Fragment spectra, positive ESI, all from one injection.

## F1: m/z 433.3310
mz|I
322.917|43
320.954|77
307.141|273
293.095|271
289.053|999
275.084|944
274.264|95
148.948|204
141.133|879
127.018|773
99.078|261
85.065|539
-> Best ion formula, uncertain: C27H45O4+. A better scan would help confirm this. Much of the strong signal is not assigned to this ion. Elutes at 865 s.

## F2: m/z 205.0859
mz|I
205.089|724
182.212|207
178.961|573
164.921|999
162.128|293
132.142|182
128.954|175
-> Likely inorganic or metal-containing ion. A better scan would help confirm this. (p = 0.78). Elutes at 867 s.

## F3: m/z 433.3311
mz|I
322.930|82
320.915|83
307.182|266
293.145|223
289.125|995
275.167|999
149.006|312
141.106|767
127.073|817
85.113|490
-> Best ion formula, uncertain: C27H45O4+. A better scan would help confirm this. Much of the strong signal is not assigned to this ion. Elutes at 879 s.

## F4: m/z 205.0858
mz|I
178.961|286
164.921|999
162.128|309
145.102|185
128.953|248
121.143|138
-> Likely inorganic or metal-containing ion. A better scan would help confirm this. (p = 0.78). Elutes at 884 s.

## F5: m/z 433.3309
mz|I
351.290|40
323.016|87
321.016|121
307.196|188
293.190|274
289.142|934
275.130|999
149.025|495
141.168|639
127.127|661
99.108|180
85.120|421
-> Best ion formula, uncertain: C27H45O4+. A better scan would help confirm this. Much of the strong signal is not assigned to this ion. Elutes at 902 s.

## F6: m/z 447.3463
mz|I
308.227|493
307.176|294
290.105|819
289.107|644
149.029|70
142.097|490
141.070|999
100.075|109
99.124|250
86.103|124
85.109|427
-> Best ion formula, uncertain: C28H47O4+. A better scan would help confirm this. Much of the strong signal is not assigned to this ion. Elutes at 904 s.

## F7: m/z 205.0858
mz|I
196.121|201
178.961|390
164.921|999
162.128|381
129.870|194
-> Likely inorganic or metal-containing ion. A better scan would help confirm this. (p = 0.78). Elutes at 904 s.

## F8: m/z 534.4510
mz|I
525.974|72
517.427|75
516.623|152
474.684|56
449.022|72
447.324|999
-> Best ion formula, uncertain: C33H60NO4+. Much of the strong signal is not assigned to this ion. Elutes at 920 s.

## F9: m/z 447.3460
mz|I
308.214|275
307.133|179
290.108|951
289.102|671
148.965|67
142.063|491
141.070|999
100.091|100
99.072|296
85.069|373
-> Best ion formula, uncertain: C28H47O4+. Much of the strong signal is not assigned to this ion. Elutes at 923 s.

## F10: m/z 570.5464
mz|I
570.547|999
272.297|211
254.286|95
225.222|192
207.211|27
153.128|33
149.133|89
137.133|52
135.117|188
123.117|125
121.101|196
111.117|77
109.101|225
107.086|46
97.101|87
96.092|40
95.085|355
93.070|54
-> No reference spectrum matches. No formula scored well. Small ions: 153.128 C10H17O+, 149.133 C11H17+, 137.133 C10H17+, 135.117 C10H15+, 123.117 C9H15+, 121.101 C9H13+, 111.117 C8H15+, 109.101 C8H13+, 107.086 C8H11+, 97.101 C7H13+, 95.085 C7H11+, 93.070 C7H9+. Elutes at 925 s.

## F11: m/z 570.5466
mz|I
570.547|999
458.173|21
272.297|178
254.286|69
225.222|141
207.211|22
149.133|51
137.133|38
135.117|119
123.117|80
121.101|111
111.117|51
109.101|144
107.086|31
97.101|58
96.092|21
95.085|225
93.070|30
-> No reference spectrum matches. No formula scored well. Small ions: 149.133 C11H17+, 137.133 C10H17+, 135.117 C10H15+, 123.117 C9H15+, 121.101 C9H13+, 111.117 C8H15+, 109.101 C8H13+, 107.086 C8H11+, 97.101 C7H13+, 95.085 C7H11+, 93.070 C7H9+. Elutes at 934 s.

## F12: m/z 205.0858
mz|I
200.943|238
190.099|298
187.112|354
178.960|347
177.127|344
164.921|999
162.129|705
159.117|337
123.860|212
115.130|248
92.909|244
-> Best ion formula, uncertain: C12H13O3+. A better scan would help confirm this. Elutes at 940 s.

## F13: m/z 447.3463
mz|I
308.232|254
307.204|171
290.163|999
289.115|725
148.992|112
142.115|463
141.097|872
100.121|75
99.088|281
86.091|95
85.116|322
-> Best ion formula, uncertain: C28H47O4+. A better scan would help confirm this. Much of the strong signal is not assigned to this ion. Elutes at 944 s.

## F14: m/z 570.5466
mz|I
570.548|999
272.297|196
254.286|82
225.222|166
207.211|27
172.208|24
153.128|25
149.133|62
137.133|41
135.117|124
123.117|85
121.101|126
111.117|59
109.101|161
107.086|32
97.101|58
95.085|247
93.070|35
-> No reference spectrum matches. No formula scored well. Small ions: 153.128 C10H17O+, 149.133 C11H17+, 137.133 C10H17+, 135.117 C10H15+, 123.117 C9H15+, 121.101 C9H13+, 111.117 C8H15+, 109.101 C8H13+, 107.086 C8H11+, 97.101 C7H13+, 95.085 C7H11+, 93.070 C7H9+. Elutes at 944 s.

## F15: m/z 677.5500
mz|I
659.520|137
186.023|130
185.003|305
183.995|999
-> Likely inorganic or metal-containing ion. A better scan would help confirm this. (p = 0.78). Elutes at 948 s.

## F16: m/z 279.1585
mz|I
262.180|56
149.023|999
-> C16H23O4+; most likely C16H22O4 as [M+H]+. No structure assigned. Class: Benzene and substituted derivatives. (p = 0.77). Elutes at 952 s.
Ranked candidates for C16H22O4 [M+H]+: 0.27 Dibutyl phthalate, CCCCOC(=O)c1ccccc1C(=O)OCCCC; 0.08 Octyl hydrogen phthalate, CCCCCCCCOC(=O)c1ccccc1C(=O)O; 0.07 Diisobutyl phthalate, CC(C)COC(=O)c1ccccc1C(=O)OCC(C)C; 0.58 something else
Peak formulas, by exact mass: 149.023 C8H5O3+

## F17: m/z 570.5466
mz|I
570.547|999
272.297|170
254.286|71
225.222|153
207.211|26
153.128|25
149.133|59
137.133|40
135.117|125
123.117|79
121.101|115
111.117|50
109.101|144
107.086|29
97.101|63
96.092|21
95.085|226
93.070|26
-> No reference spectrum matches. No formula scored well. Small ions: 153.128 C10H17O+, 149.133 C11H17+, 137.133 C10H17+, 135.117 C10H15+, 123.117 C9H15+, 121.101 C9H13+, 111.117 C8H15+, 109.101 C8H13+, 107.086 C8H11+, 97.101 C7H13+, 95.085 C7H11+, 93.070 C7H9+. Elutes at 964 s.

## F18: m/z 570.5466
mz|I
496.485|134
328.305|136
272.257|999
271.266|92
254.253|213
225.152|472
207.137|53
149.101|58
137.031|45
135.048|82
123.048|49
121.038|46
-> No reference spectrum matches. Ranked ion formulas (unconfirmed): C35H72NO4+, score 0.24. Elutes at 965 s.

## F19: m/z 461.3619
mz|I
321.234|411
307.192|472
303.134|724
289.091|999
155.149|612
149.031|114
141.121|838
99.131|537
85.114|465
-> Best ion formula, uncertain: C29H49O4+. A better scan would help confirm this. Much of the strong signal is not assigned to this ion. Elutes at 966 s.

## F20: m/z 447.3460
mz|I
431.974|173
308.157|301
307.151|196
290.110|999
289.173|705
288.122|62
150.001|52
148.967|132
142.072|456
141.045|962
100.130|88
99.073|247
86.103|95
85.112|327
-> Best ion formula, uncertain: C28H47O4+. A better scan would help confirm this. Much of the strong signal is not assigned to this ion. Elutes at 971 s.

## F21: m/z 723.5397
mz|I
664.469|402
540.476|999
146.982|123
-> A weak lead: SM 34:2;O2, C39H77N2O6P, [M+Na]+. (p = 0.55). Elutes at 978 s.
Peak formulas, by exact mass: 146.982 C2H5NaO4P+; 664.469 C36H68NNaO6P+ (C3H9N lost)

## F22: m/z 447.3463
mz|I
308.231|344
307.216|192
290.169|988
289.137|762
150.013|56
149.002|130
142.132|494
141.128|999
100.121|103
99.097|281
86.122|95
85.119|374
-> Best ion formula, uncertain: C28H47O4+. Much of the strong signal is not assigned to this ion. Elutes at 983 s.

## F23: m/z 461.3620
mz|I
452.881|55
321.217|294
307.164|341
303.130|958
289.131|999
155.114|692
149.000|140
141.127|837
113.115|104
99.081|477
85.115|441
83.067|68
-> The ion is C29H49O4+. A better scan would help confirm this. Much of the strong signal is not assigned to this ion. Elutes at 994 s.

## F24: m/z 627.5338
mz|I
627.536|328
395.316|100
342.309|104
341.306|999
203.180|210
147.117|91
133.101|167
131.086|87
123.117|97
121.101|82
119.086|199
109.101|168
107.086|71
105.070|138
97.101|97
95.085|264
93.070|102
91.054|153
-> Best ion formula, uncertain: C41H71O4+. Elutes at 1009 s.
Peak formulas, by exact mass: 91.054 C7H7+; 93.070 C7H9+; 95.085 C7H11+; 97.101 C7H13+; 105.070 C8H9+; 107.086 C8H11+; 109.101 C8H13+; 119.086 C9H11+; 121.101 C9H13+; 123.117 C9H15+; 131.086 C10H11+; 133.101 C10H13+; 147.117 C11H15+; 203.180 C15H23+; 341.306 C21H41O3+; 395.316 C24H43O4+; 627.536 C41H71O4+ (precursor)

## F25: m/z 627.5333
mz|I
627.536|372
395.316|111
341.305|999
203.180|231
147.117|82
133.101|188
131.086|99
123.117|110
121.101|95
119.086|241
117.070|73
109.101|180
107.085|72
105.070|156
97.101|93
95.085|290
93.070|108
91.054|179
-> Best ion formula, uncertain: C41H71O4+. Elutes at 1018 s.
Peak formulas, by exact mass: 91.054 C7H7+; 93.070 C7H9+; 95.085 C7H11+; 97.101 C7H13+; 105.070 C8H9+; 107.085 C8H11+; 109.101 C8H13+; 117.070 C9H9+; 119.086 C9H11+; 121.101 C9H13+; 123.117 C9H15+; 131.086 C10H11+; 133.101 C10H13+; 147.117 C11H15+; 203.180 C15H23+; 341.305 C21H41O3+; 395.316 C24H43O4+; 627.536 C41H71O4+ (precursor)

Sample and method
Organism or sample type: Homo sapiens
MS platform: LTQ Velos ETD
Sample metadata: material: blood plasma; method: LC-MS/MS lipidomics, positive mode; clinical group: undiagnosed disease network participant (proband or relative)
Data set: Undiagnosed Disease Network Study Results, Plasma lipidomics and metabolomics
